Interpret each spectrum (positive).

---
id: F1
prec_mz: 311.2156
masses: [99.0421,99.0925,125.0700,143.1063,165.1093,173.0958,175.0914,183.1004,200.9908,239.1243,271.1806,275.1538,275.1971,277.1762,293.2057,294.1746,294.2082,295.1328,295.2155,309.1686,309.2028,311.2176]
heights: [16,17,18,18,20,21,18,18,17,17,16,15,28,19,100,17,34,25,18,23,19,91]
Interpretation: Precursor loses H2O to 293.2057, 2 H2O to 275.1971. By mass alone: 99.0925 C5H11N2+. It comes off at 263 s.

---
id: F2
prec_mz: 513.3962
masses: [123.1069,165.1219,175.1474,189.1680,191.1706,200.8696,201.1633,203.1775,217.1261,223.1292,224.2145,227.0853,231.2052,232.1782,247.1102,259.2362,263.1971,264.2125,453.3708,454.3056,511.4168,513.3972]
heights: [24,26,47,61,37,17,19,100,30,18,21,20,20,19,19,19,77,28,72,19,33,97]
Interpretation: Ion formula C33H53O4+; adduct and structure open. A better scan would help confirm this. Some main peaks are unassigned, so the spectrum may be mixed. It comes off at 540 s.

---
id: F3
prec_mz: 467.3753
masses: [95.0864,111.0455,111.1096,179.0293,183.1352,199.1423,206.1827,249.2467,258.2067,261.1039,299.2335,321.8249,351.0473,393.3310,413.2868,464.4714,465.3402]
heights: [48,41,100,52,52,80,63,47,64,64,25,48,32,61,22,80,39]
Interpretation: By mass alone: 111.0455 C6H7O2+, 95.0864 C7H11+. It comes off at 545 s.

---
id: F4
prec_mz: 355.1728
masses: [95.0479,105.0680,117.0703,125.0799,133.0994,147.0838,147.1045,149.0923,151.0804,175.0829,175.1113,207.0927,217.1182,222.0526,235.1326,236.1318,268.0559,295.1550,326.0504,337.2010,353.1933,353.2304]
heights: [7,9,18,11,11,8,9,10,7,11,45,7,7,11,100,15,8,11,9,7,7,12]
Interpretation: Precursor loses C2H4O2 to 295.1550, C6H12O6 to 175.1113. By mass alone: 117.0703 C9H9+. It comes off at 257 s.

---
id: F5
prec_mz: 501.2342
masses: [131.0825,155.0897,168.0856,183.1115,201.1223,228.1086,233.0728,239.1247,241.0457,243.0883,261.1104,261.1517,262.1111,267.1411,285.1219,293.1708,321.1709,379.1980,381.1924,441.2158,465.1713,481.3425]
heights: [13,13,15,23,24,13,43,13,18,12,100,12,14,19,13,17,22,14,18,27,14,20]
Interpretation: Precursor loses C2H4O2 to 441.2158, C6H12O6 to 321.1709. It comes off at 271 s.

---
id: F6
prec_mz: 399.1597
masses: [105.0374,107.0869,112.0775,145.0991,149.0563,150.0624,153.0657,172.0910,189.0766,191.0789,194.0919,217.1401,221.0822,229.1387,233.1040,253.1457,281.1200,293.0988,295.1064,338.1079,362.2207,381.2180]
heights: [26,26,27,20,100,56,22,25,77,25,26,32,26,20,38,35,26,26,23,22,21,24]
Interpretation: By mass alone: 112.0775 C6H10NO+, 107.0869 C8H11+. It comes off at 240 s.

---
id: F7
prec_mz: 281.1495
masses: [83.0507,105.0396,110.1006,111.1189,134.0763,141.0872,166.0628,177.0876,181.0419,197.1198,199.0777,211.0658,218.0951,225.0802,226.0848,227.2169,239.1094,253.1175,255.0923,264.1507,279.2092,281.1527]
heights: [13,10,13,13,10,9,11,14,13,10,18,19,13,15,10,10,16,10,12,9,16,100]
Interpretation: Tentative composition C19H21O2+. A better scan would help confirm this. Some main peaks are unassigned, so the spectrum may be mixed. It comes off at 273 s.

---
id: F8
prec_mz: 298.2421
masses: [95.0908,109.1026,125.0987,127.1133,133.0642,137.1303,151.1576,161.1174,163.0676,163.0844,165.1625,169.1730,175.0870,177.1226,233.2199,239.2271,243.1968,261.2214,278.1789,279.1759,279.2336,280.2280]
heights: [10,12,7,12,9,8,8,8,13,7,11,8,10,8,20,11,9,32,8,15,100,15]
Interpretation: By mass alone: 127.1133 C8H15O+, 109.1026 C8H13+. It comes off at 295 s.

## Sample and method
Species: Homo sapiens
Mass spectrometer: maXis
Run details: method: reverse phase C18, positive ESI, maXis II; clinical group: deceased; extract: 80% methanol; treatment: decomposition of donor body outdoors; material: skin swab
Study: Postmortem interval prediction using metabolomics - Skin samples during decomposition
